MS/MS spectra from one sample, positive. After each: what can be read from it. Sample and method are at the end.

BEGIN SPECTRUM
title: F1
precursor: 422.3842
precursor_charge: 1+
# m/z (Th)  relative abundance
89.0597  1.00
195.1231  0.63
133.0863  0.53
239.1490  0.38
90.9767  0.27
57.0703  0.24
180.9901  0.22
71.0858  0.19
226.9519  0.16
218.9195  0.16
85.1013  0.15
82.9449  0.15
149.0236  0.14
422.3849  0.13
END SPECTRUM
Tentatively 2-[2-[2-(2-pentadecoxyethoxy)ethoxy]ethoxy]ethanol, CCCCCCCCCCCCCCCOCCOCCOCCOCCO or a related isomer (C23H48O5, [M+NH4]+). Class: Organooxygen compounds. Confidence 0.55. tR 380 s.
Structure candidates for C23H48O5 [M+NH4]+, most likely first: 2-[2-[2-(2-pentadecoxyethoxy)ethoxy]ethoxy]ethanol, CCCCCCCCCCCCCCCOCCOCCOCCOCCO (55%); something else (45%)
Peak assignments: 57.0703 C4H9+; 71.0858 C5H11+; 85.1013 C6H13+; 195.1231 C8H19O5+; 422.3849 C23H52NO5+ (precursor)

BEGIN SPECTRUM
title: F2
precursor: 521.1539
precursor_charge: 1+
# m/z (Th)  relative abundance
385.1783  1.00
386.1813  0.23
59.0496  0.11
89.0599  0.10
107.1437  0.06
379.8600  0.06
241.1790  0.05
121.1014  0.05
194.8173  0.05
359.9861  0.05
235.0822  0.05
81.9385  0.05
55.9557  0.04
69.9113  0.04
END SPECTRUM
Low-mass fragments fit 121.1014 C9H13+, 89.0599 C4H9O2+, 59.0496 C3H7O+. tR 375 s.

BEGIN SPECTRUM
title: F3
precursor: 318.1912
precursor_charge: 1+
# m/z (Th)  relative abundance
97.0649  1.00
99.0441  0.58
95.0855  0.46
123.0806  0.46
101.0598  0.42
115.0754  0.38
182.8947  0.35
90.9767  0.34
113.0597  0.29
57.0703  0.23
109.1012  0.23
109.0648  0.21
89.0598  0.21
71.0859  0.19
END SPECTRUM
Tentative composition C15H28NO6+. Confidence 0.88. tR 383 s.
Peak assignments: 57.0703 C4H9+; 71.0859 C5H11+; 89.0598 C4H9O2+; 95.0855 C7H11+; 97.0649 C6H9O+; 99.0441 C5H7O2+; 101.0598 C5H9O2+; 109.0648 C7H9O+; 109.1012 C8H13+; 113.0597 C6H9O2+; 115.0754 C6H11O2+; 123.0806 C8H11O+ (C7H17NO5 lost)

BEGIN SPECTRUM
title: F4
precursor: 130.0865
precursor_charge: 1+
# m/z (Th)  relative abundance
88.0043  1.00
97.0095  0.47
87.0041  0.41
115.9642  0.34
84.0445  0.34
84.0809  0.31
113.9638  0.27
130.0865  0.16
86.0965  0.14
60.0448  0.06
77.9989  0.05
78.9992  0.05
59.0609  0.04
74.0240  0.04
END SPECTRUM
Tentative composition C6H12NO2+. Some main peaks are unassigned, so the spectrum may be mixed. tR 382 s.

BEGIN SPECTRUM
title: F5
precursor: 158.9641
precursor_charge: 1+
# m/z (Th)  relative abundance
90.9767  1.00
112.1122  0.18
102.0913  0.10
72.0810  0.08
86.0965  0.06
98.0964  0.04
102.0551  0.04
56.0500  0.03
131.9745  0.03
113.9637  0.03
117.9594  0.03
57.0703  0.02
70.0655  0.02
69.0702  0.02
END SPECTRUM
No annotation. tR 387 s.

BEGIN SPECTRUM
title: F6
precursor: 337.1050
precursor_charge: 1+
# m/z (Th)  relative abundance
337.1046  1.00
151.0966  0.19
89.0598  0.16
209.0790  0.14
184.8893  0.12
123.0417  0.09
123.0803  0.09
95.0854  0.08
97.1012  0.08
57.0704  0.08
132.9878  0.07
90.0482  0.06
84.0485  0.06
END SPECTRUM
Tentative composition C18H18NaO5+. A better scan would help confirm this. tR 375 s.

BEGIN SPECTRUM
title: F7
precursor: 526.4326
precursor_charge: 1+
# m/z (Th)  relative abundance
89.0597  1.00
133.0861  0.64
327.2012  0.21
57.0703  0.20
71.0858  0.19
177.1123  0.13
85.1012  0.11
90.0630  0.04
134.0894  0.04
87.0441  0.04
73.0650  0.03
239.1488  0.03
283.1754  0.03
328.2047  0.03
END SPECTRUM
Tentatively CCCCCCCCCCCCCOCCOCCOCCOCCOCCOCCOCCO or a related isomer (C27H56O8, [M+NH4]+). Class: Organooxygen compounds. Confidence 0.69. tR 376 s.
Structure candidates for C27H56O8 [M+NH4]+, most likely first: CCCCCCCCCCCCCOCCOCCOCCOCCOCCOCCOCCO (69%); CC(C)CCCCCCCCCCOCCOCCOCCOCCOCCOCCOCCO (4%); something else (27%)
Peak assignments: 57.0703 C4H9+; 71.0858 C5H11+; 85.1012 C6H13+; 327.2012 C14H31O8+ (C13H29N lost)

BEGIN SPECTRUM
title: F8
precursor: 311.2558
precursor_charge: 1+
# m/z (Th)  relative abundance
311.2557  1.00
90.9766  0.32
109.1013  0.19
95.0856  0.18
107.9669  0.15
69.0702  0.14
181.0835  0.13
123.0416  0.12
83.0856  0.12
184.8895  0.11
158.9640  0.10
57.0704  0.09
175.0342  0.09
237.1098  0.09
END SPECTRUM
Composition C17H36NaO3+; not identified further. This ion alone may not settle the call. tR 386 s.

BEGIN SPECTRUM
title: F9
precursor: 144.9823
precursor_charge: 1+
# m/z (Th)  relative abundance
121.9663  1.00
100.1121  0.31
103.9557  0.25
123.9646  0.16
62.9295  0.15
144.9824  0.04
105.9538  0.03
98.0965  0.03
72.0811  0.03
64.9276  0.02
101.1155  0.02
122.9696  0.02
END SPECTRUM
Reads as inorganic or metal-containing ion. Confidence 0.80. tR 385 s.

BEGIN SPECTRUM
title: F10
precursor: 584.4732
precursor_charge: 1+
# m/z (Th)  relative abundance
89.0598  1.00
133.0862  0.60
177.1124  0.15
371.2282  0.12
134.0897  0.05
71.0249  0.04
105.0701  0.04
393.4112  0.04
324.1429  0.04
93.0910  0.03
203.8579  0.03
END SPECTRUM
Tentatively CCCCCCCCCCCCCCOCCOCCOCCOCCOCCOCCOCCOCCO or a related isomer (C30H62O9, [M+NH4]+). Class: Organooxygen compounds. Confidence 0.60. tR 393 s.
Structure candidates for C30H62O9 [M+NH4]+, most likely first: CCCCCCCCCCCCCCOCCOCCOCCOCCOCCOCCOCCOCCO (60%); something else (40%)
Peak assignments: 89.0598 C4H9O2+; 133.0862 C6H13O3+; 177.1124 C8H17O4+; 371.2282 C16H35O9+

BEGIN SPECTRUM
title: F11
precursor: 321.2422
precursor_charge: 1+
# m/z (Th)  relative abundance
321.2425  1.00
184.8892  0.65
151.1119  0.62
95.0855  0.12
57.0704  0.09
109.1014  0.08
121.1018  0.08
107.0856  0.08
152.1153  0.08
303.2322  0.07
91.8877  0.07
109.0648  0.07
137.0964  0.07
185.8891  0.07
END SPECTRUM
Composition C20H33O3+; not identified further. Confidence 1.00. tR 377 s.
Structure candidates for C20H32O3 [M+H]+, most likely first: 11-(3,4-dimethyl-5-propylfuran-2-yl)undec-10-enoic acid, CCCc1oc(C=CCCCCCCCCC(=O)O)c(C)c1C (30%); something else (70%)
Peak assignments: 57.0704 C4H9+; 95.0855 C7H11+; 107.0856 C8H11+; 109.0648 C7H9O+; 109.1014 C8H13+; 121.1018 C9H13+; 137.0964 C9H13O+ (C11H20O2 lost); 151.1119 C10H15O+ (C10H18O2 lost); 303.2322 C20H31O2+ (H2O lost); 321.2425 C20H33O3+ (precursor)

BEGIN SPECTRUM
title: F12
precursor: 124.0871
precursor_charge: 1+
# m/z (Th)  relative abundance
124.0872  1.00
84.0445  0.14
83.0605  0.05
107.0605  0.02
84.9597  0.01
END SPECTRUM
Tentative composition C6H10N3+. tR 382 s.

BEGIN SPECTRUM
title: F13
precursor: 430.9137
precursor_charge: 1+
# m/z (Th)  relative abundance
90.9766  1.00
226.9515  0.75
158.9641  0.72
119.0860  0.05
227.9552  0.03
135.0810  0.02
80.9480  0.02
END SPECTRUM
Reads as salt cluster ion (C6H6O12Na7+). Confidence 0.84. tR 389 s.

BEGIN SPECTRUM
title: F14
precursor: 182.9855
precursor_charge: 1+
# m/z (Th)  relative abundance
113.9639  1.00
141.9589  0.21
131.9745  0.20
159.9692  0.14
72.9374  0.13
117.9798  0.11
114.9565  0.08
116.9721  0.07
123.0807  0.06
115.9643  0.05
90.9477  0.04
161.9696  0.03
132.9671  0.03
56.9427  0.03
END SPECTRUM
Reads as inorganic or metal-containing ion. Confidence 0.80. tR 376 s.

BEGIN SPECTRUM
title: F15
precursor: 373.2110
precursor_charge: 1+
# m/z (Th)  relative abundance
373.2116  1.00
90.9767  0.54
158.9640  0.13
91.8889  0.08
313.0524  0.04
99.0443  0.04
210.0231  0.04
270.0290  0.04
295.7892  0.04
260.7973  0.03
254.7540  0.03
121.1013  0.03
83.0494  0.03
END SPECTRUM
Low-mass fragments fit 121.1013 C9H13+, 99.0443 C5H7O2+, 83.0494 C5H7O+. tR 392 s.

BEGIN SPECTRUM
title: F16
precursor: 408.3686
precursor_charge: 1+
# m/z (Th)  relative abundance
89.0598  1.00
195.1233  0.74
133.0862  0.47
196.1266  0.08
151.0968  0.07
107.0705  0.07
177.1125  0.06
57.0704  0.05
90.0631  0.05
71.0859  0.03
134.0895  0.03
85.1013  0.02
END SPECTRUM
Tentatively 2-[2-[2-(2-tetradecoxyethoxy)ethoxy]ethoxy]ethanol, CCCCCCCCCCCCCCOCCOCCOCCOCCO or a related isomer (C22H46O5, [M+NH4]+). Class: Organooxygen compounds. Confidence 0.64. tR 397 s.
Structure candidates for C22H46O5 [M+NH4]+, most likely first: 2-[2-[2-(2-tetradecoxyethoxy)ethoxy]ethoxy]ethanol, CCCCCCCCCCCCCCOCCOCCOCCOCCO (64%); something else (36%)
Peak assignments: 57.0704 C4H9+; 107.0705 C4H11O3+; 151.0968 C6H15O4+; 195.1233 C8H19O5+

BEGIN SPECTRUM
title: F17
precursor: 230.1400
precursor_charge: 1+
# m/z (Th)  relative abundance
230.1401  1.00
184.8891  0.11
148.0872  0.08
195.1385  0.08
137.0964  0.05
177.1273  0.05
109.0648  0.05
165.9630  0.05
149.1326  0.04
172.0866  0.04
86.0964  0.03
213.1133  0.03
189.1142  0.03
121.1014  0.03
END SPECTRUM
Tentative composition C12H16N5+. This spectrum alone may not be enough to confirm it. tR 382 s.

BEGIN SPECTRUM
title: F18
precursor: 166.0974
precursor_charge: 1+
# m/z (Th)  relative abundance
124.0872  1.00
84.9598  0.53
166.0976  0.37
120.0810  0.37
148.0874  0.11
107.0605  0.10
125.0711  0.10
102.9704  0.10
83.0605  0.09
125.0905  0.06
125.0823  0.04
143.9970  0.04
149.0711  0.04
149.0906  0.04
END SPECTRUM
C8H12N3O+; most likely C8H11N3O as [M+H]+. No structure assigned. Confidence 0.75. tR 379 s.
Peak assignments: 83.0605 C4H7N2+ (C4H5NO lost); 107.0605 C6H7N2+ (C2H5NO lost); 124.0872 C6H10N3+ (C2H2O lost); 125.0711 C6H9N2O+ (C2H3N lost); 148.0874 C8H10N3+ (H2O lost); 166.0976 C8H12N3O+ (precursor)

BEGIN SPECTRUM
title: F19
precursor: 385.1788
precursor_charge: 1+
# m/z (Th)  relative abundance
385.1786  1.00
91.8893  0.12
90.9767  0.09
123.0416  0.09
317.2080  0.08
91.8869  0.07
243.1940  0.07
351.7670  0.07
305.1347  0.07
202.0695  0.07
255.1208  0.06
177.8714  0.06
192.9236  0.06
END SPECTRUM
Tentative composition C21H30KO4+. A better scan would help confirm this. tR 383 s.

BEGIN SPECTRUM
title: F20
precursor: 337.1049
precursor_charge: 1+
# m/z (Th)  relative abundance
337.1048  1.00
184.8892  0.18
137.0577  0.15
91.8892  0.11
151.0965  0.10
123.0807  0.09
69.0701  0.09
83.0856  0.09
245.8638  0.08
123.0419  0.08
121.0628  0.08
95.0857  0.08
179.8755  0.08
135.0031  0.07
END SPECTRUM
Tentative composition C18H18NaO5+. A better scan would help confirm this. tR 396 s.

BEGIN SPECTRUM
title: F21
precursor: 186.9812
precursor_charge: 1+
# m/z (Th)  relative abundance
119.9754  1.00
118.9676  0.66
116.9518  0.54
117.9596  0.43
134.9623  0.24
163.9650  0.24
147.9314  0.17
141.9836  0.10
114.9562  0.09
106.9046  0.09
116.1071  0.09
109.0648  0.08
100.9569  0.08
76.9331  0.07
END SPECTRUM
Reads as inorganic or metal-containing ion. Confidence 0.80. tR 380 s.

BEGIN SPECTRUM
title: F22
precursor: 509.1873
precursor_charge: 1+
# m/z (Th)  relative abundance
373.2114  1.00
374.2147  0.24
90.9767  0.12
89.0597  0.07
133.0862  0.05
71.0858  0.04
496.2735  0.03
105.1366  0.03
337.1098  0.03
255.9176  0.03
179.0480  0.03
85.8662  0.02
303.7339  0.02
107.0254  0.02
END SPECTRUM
Low-mass fragments fit 133.0862 C6H13O3+, 89.0597 C4H9O2+. tR 392 s.

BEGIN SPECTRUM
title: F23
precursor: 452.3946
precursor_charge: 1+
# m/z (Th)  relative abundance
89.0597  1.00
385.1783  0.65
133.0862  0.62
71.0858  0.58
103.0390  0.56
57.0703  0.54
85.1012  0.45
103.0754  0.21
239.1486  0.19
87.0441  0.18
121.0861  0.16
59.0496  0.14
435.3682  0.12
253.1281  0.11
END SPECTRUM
Tentatively CCCCCCCCCCCCCCOCCOCCOCCOCCOCCO or a related isomer (C24H50O6, [M+NH4]+). Class: Organooxygen compounds. Confidence 0.57. tR 376 s.
Structure candidates for C24H50O6 [M+NH4]+, most likely first: CCCCCCCCCCCCCCOCCOCCOCCOCCOCCO (57%); something else (43%)
Peak assignments: 57.0703 C4H9+; 59.0496 C3H7O+; 71.0858 C5H11+; 85.1012 C6H13+; 87.0441 C4H7O2+; 103.0390 C4H7O3+; 103.0754 C5H11O2+; 121.0861 C5H13O3+; 239.1486 C10H23O6+; 435.3682 C24H51O6+ (NH3 lost)

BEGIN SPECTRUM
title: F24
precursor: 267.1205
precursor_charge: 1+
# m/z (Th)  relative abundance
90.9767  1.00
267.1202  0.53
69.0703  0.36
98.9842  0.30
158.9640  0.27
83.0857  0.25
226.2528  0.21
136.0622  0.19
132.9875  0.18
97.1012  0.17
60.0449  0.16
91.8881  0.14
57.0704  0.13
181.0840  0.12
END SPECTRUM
Low-mass fragments fit 136.0622 C5H6N5+, 97.1012 C7H13+, 83.0857 C6H11+, 69.0703 C5H9+, 60.0449 C2H6NO+, 57.0704 C4H9+. tR 396 s.

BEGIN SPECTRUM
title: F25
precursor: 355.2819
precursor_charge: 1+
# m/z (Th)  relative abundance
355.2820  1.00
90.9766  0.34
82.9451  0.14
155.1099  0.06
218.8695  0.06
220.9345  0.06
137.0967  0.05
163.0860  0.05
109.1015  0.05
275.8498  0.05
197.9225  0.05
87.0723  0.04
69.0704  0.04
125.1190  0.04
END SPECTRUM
Composition C19H40NaO4+; not identified further. This ion alone may not settle the call. tR 387 s.

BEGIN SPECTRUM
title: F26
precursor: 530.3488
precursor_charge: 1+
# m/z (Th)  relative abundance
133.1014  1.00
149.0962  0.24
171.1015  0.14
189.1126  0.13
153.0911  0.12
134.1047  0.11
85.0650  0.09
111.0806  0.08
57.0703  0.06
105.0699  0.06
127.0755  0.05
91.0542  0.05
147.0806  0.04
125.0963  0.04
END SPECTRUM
C31H48NO6+; most likely C31H44O6 as [M+NH4]+. No structure assigned. Class: Benzene and substituted derivatives. Confidence 0.88. tR 378 s.
Peak assignments: 57.0703 C4H9+; 85.0650 C5H9O+; 91.0542 C7H7+; 105.0699 C8H9+; 111.0806 C7H11O+; 127.0755 C7H11O2+; 133.1014 C10H13+; 147.0806 C10H11O+; 149.0962 C10H13O+; 153.0911 C9H13O2+; 171.1015 C9H15O3+; 189.1126 C9H17O4+

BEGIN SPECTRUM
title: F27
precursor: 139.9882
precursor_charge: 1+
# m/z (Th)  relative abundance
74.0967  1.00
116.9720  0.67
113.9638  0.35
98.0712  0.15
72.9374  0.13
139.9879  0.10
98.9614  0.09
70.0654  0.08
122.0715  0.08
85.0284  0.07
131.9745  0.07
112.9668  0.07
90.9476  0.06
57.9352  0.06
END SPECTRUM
Reads as inorganic or metal-containing ion. A better scan would help confirm this. Confidence 0.78. tR 381 s.

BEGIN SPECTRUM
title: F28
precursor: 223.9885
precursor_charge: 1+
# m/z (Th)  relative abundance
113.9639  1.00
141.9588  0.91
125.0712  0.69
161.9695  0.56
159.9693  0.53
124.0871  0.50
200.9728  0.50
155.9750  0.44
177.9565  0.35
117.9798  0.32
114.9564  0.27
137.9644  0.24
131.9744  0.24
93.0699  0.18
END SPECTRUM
Reads as inorganic or metal-containing ion. Confidence 0.80. tR 386 s.

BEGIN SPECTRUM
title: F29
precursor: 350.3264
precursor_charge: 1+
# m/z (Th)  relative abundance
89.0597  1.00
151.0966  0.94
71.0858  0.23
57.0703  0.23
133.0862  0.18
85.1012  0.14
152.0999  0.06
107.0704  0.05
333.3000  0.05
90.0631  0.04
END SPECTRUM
Tentatively 2-[2-(2-tridecoxyethoxy)ethoxy]ethanol, CCCCCCCCCCCCCOCCOCCOCCO or a related isomer (C19H40O4, [M+NH4]+). Class: Organooxygen compounds. Confidence 0.59. tR 379 s.
Structure candidates for C19H40O4 [M+NH4]+, most likely first: 2-[2-(2-tridecoxyethoxy)ethoxy]ethanol, CCCCCCCCCCCCCOCCOCCOCCO (59%); 2-[2-[2-(11-methyldodecoxy)ethoxy]ethoxy]ethanol, CC(C)CCCCCCCCCCOCCOCCOCCO (7%); something else (34%)
Peak assignments: 57.0703 C4H9+; 71.0858 C5H11+; 85.1012 C6H13+; 107.0704 C4H11O3+; 151.0966 C6H15O4+ (C13H29N lost); 333.3000 C19H41O4+ (NH3 lost)

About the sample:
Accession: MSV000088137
